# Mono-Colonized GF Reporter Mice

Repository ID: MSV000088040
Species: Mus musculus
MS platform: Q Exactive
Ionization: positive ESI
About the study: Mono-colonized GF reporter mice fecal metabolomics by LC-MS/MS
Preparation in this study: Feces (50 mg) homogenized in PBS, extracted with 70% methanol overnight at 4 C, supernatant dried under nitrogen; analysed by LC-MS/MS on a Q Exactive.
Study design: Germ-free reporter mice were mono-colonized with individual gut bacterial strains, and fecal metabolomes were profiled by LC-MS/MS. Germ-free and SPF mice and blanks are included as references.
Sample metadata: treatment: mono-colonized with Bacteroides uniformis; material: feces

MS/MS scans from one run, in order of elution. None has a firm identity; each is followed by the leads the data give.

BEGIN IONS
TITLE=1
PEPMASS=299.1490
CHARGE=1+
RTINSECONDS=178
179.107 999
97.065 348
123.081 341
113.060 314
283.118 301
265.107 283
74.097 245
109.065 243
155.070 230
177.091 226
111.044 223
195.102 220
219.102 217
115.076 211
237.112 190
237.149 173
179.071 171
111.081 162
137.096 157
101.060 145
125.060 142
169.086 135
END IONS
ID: Ion formula probably C15H23O6+. Another ion of the same compound would help confirm this. Estimated probability 0.60.

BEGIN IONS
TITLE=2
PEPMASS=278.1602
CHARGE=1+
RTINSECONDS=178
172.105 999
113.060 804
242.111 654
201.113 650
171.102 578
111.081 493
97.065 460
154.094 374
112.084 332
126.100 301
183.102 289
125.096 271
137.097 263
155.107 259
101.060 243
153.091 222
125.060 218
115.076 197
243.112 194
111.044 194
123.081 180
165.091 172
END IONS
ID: Ion formula probably C12H24NO6+. Another ion of the same compound would help confirm this. Estimated probability 0.87.

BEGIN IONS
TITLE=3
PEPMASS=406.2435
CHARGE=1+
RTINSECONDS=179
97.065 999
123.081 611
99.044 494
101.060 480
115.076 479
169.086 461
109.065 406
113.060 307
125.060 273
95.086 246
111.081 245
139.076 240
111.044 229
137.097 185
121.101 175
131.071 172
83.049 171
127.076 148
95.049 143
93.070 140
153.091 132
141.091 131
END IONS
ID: C19H36NO8+; most likely C19H32O8 as [M+NH4]+. No structure assigned. Estimated probability 0.89.
